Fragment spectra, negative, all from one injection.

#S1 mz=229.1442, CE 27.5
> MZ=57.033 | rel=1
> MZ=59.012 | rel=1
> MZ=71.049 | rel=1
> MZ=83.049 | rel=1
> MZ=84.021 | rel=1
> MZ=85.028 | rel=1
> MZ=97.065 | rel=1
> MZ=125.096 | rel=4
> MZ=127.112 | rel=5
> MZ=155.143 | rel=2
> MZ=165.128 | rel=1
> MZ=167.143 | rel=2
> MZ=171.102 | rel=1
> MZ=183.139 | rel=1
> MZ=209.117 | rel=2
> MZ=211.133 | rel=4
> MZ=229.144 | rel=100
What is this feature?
Neutral losses: H2O to 211.133, CH2O2 to 183.139, CH2O2 + H2O to 165.128, C2H2O3 to 155.143. No confident formula. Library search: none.

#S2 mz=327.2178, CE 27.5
> MZ=59.013 | rel=11
> MZ=75.007 | rel=2
> MZ=97.065 | rel=2 | annotation=C6H9O-
> MZ=111.080 | rel=10
> MZ=169.123 | rel=5 | annotation=C10H17O2-
> MZ=171.102 | rel=4 | annotation=C9H15O3-
> MZ=181.123 | rel=2 | annotation=C11H17O2-
> MZ=197.118 | rel=47 | annotation=C11H17O3-
> MZ=198.121 | rel=2
> MZ=199.133 | rel=8 | annotation=C11H19O3-
> MZ=211.134 | rel=6 | annotation=C12H19O3-
> MZ=255.118 | rel=4
> MZ=291.197 | rel=3 | annotation=C18H27O3- (loss of 2 H2O)
> MZ=309.206 | rel=5 | annotation=C18H29O4- (loss of H2O)
> MZ=327.218 | rel=100 | annotation=precursor
Annotation?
Likely formula C18H32O5 ([M-H]-, ion C18H31O5-). Class: Fatty Acyls.

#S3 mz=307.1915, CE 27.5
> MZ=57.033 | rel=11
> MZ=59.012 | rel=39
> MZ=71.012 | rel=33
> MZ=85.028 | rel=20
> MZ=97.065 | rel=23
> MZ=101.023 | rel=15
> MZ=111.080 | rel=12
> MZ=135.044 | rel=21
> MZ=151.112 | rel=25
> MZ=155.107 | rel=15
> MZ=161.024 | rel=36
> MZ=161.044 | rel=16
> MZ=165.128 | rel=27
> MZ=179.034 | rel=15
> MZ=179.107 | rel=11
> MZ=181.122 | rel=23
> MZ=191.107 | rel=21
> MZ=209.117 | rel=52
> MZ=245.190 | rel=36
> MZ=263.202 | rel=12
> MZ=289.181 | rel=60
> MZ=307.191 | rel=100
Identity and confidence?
Neutral losses: H2O to 289.181, CO2 to 263.202. No confident formula. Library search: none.

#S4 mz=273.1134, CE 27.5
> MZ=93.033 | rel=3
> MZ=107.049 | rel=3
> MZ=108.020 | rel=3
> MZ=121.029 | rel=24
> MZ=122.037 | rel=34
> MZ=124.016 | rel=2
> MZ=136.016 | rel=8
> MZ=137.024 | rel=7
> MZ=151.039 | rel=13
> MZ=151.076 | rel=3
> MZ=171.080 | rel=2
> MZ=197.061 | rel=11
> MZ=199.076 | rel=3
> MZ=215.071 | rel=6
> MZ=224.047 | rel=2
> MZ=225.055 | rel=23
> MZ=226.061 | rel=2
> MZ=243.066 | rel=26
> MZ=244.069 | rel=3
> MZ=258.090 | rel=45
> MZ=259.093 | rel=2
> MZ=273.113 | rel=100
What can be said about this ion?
Candidate ion formulas, none certain: C16H17O4- (score 0.92, explains 54%). If C16H17O4-: peaks explained: 243.066 C14H11O4-, 225.055 C14H9O3-, 215.071 C13H11O3-, 199.076 C13H11O2-, 197.061 C13H9O2-, 151.076 C9H11O2-, 151.039 C8H7O3-, 137.024 C7H5O3-, 121.029 C7H5O2-. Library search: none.

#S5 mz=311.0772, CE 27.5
> MZ=71.013 | rel=8
> MZ=73.028 | rel=6
> MZ=87.008 | rel=5
> MZ=89.023 | rel=37
> MZ=119.049 | rel=7 | annotation=C8H7O-
> MZ=131.034 | rel=9
> MZ=135.044 | rel=35 | annotation=C8H7O2-
> MZ=149.045 | rel=100 | annotation=C5H9O5-
> MZ=161.024 | rel=4 | annotation=C9H5O3-
> MZ=165.040 | rel=6 | annotation=C5H9O6-
> MZ=179.034 | rel=15 | annotation=C9H7O4-
Annotation?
Best ion formula, uncertain: C14H15O8-. The call may need more than this one scan.

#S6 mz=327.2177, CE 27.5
> MZ=155.143 | rel=5 | annotation=C10H19O-
> MZ=183.139 | rel=5 | annotation=C11H19O2-
> MZ=199.134 | rel=6 | annotation=C11H19O3-
> MZ=211.133 | rel=5 | annotation=C12H19O3-
> MZ=229.144 | rel=100 | annotation=C12H21O4- (loss of C6H10O)
> MZ=230.148 | rel=6
> MZ=309.207 | rel=8 | annotation=C18H29O4- (loss of H2O)
> MZ=327.217 | rel=6 | annotation=precursor
Annotation?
Likely formula C18H32O5 ([M-H]-, ion C18H31O5-). Class: Fatty Acyls.

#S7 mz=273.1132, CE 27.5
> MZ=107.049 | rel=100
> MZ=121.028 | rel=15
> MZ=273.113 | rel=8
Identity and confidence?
The ion is C16H17O4-.

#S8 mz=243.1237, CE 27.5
> MZ=59.012 | rel=6
> MZ=71.049 | rel=4
> MZ=97.028 | rel=6
> MZ=99.008 | rel=25
> MZ=108.021 | rel=7
> MZ=110.024 | rel=6
> MZ=122.037 | rel=6
> MZ=125.096 | rel=7
> MZ=163.112 | rel=10 | annotation=C11H15O- (loss of CH4O4)
> MZ=181.123 | rel=28 | annotation=C11H17O2- (loss of CH2O3)
> MZ=199.134 | rel=26 | annotation=C11H19O3- (loss of CO2)
> MZ=207.102 | rel=46 | annotation=C12H15O3- (loss of 2 H2O)
> MZ=208.105 | rel=5
> MZ=225.113 | rel=100 | annotation=C12H17O4- (loss of H2O)
> MZ=226.117 | rel=8
> MZ=227.071 | rel=9
> MZ=243.124 | rel=100 | annotation=precursor
What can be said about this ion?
Tentatively 4-Oxododecanedioic acid, O=C(O)CCCCCCCC(=O)CCC(=O)O (C12H20O5, [M-H]-).
Chance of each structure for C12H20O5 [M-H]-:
  4-Oxododecanedioic acid, O=C(O)CCCCCCCC(=O)CCC(=O)O 0.68
  2,3,5,5-tetramethyl-4-oxooctanedioic acid, CC(C(=O)O)C(C)C(=O)C(C)(C)CCC(=O)O 0.04
  something else 0.28

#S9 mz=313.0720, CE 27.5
> MZ=183.045 | rel=6 | annotation=C12H7O2-
> MZ=211.040 | rel=15 | annotation=C13H7O3-
> MZ=213.055 | rel=9 | annotation=C13H9O3-
> MZ=226.027 | rel=10
> MZ=227.034 | rel=9 | annotation=C13H7O4- (loss of C4H6O2)
> MZ=241.050 | rel=60 | annotation=C14H9O4- (loss of C3H4O2)
> MZ=242.054 | rel=4
> MZ=255.030 | rel=95
> MZ=256.033 | rel=6
> MZ=269.046 | rel=17 | annotation=C15H9O5- (loss of C2H4O)
> MZ=270.053 | rel=40 | annotation=C15H10O5-•
> MZ=298.048 | rel=50 | annotation=C16H10O6-•
> MZ=313.072 | rel=100 | annotation=precursor
Identity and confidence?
[M-H]- of C17H14O6; a weak lead is Ermanin, COc1ccc(-c2oc3cc(O)cc(O)c3c(=O)c2OC)cc1 or something close to it.

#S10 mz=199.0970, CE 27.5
> MZ=137.096 | rel=8 | annotation=C9H13O- (loss of CH2O3)
> MZ=155.107 | rel=100 | annotation=C9H15O2- (loss of CO2)
> MZ=156.110 | rel=8
> MZ=199.097 | rel=9 | annotation=precursor
What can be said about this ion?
Best ion formula, uncertain: C10H15O4-. The call may need more than this one scan.

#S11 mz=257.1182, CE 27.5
> MZ=93.033 | rel=10
> MZ=95.013 | rel=2
> MZ=106.041 | rel=3
> MZ=108.021 | rel=6
> MZ=121.028 | rel=19 | annotation=C7H5O2-
> MZ=135.044 | rel=1 | annotation=C8H7O2-
> MZ=151.039 | rel=3 | annotation=C8H7O3-
> MZ=199.075 | rel=2 | annotation=C13H11O2- (loss of C3H6O)
> MZ=209.060 | rel=2 | annotation=C14H9O2- (loss of C2H8O)
> MZ=211.076 | rel=5 | annotation=C14H11O2- (loss of C2H6O)
> MZ=213.091 | rel=2 | annotation=C14H13O2- (loss of C2H4O)
> MZ=226.063 | rel=13
> MZ=227.071 | rel=10 | annotation=C14H11O3- (loss of C2H6)
> MZ=241.087 | rel=25 | annotation=C15H13O3- (loss of CH4)
> MZ=242.094 | rel=29 | annotation=C15H14O3-•
> MZ=243.098 | rel=2
> MZ=257.118 | rel=100 | annotation=precursor
Best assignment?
[M-H]- of C16H18O3; a weak lead is 3-[2-(3,5-dimethoxyphenyl)ethyl]phenol, COc1cc(CCc2cccc(O)c2)cc(OC)c1 or something close to it. Class: Stilbenes.
Chance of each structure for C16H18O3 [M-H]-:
  3-[2-(3,5-dimethoxyphenyl)ethyl]phenol, COc1cc(CCc2cccc(O)c2)cc(OC)c1 0.35
  3'-O-Methylbatatasin III, COc1cccc(CCc2cc(O)cc(OC)c2)c1 0.12
  something else 0.53

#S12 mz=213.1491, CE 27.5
> MZ=183.138 | rel=29 | annotation=C11H19O2- (loss of CH2O)
> MZ=184.142 | rel=3
> MZ=195.138 | rel=24 | annotation=C12H19O2- (loss of H2O)
> MZ=196.142 | rel=3
> MZ=213.149 | rel=100 | annotation=precursor
Best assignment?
Likely formula C12H22O3 ([M-H]-, ion C12H21O3-).

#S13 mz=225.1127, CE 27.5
> MZ=97.028 | rel=11
> MZ=99.008 | rel=4
> MZ=110.036 | rel=5
> MZ=142.026 | rel=7
> MZ=163.112 | rel=14 | annotation=C11H15O- (loss of CH2O3)
> MZ=181.123 | rel=33 | annotation=C11H17O2- (loss of CO2)
> MZ=182.126 | rel=3
> MZ=207.102 | rel=78 | annotation=C12H15O3- (loss of H2O)
> MZ=208.106 | rel=7
> MZ=225.113 | rel=100 | annotation=precursor
Identity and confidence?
Best ion formula, uncertain: C12H17O4-. The call may need more than this one scan.

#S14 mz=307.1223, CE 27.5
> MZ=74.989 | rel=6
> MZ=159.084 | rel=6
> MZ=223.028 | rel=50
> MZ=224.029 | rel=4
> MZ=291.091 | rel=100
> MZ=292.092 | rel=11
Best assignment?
Candidate ion formulas, none certain: C13H23O6S- (score 0.10, explains 53%). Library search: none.

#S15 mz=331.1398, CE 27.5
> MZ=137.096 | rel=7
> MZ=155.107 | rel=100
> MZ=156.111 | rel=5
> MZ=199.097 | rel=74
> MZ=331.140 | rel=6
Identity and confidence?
Neutral losses: C5H8O4 to 199.097. Candidate ion formulas, none certain: C16H19N4O4- (score 0.11, explains 81%). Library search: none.

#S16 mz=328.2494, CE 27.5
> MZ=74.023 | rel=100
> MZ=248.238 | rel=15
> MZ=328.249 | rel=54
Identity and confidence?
Best ion formula, uncertain: C18H34NO4-.

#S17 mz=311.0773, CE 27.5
> MZ=71.013 | rel=7
> MZ=89.023 | rel=28
> MZ=109.029 | rel=4 | annotation=C6H5O2-
> MZ=119.049 | rel=68 | annotation=C8H7O-
> MZ=131.034 | rel=8 | annotation=C5H7O4-
> MZ=135.044 | rel=34 | annotation=C8H7O2-
> MZ=147.029 | rel=5 | annotation=C5H7O5-
> MZ=149.045 | rel=93 | annotation=C5H9O5-
> MZ=161.024 | rel=4 | annotation=C9H5O3-
> MZ=163.039 | rel=100 | annotation=C9H7O3-
> MZ=165.039 | rel=5
> MZ=179.034 | rel=17 | annotation=C9H7O4-
> MZ=221.045 | rel=9 | annotation=C11H9O5- (loss of C3H6O3)
What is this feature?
Best ion formula, uncertain: C14H15O8-. The call may need more than this one scan.

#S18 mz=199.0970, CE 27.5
> MZ=85.028 | rel=5
> MZ=137.096 | rel=8 | annotation=C9H13O- (loss of CH2O3)
> MZ=155.107 | rel=100 | annotation=C9H15O2- (loss of CO2)
> MZ=156.110 | rel=8
> MZ=199.097 | rel=9 | annotation=precursor
Best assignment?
Best ion formula, uncertain: C10H15O4-. The call may need more than this one scan.

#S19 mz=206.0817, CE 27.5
> MZ=58.028 | rel=39
> MZ=70.029 | rel=15
> MZ=72.008 | rel=6
> MZ=91.054 | rel=8
> MZ=147.044 | rel=39 | annotation=C9H7O2- (loss of C2H5NO)
> MZ=164.071 | rel=100 | annotation=C9H10NO2- (loss of C2H2O)
> MZ=165.074 | rel=8
> MZ=206.082 | rel=36 | annotation=precursor
Best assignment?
Best ion formula, uncertain: C11H12NO3-. The call may need more than this one scan.

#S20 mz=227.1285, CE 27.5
> MZ=165.128 | rel=19 | annotation=C11H17O- (loss of CH2O3)
> MZ=183.138 | rel=100 | annotation=C11H19O2- (loss of CO2)
> MZ=184.142 | rel=10
> MZ=227.128 | rel=14 | annotation=precursor
Best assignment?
Tentatively the lipid FA 12:2;O2 (C12H20O4, [M-H]-).

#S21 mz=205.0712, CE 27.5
> MZ=72.992 | rel=41
> MZ=99.080 | rel=11
> MZ=113.060 | rel=5
> MZ=115.075 | rel=100 | annotation=C6H11O2- (loss of C2H2O4)
> MZ=116.079 | rel=5
> MZ=129.055 | rel=55 | annotation=C6H9O3- (loss of C2H4O3)
> MZ=143.070 | rel=37 | annotation=C7H11O3- (loss of CH2O3)
> MZ=159.065 | rel=5 | annotation=C7H11O4- (loss of CH2O2)
> MZ=205.071 | rel=40 | annotation=precursor
Which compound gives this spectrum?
Best ion formula, uncertain: C8H13O6-. The call may need more than this one scan.

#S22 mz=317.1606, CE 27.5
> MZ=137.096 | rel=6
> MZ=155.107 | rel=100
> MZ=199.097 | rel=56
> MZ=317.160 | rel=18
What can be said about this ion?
Candidate ion formulas, none certain: C16H21N4O3- (score 0.18, explains 86%). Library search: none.

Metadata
Species named by the depositors: Dioscorea bulbifera
Instrument: Q Exactive
Dataset: Reference metabolome of Dioscorea bulbifera, several tissues, redundant spectra removed
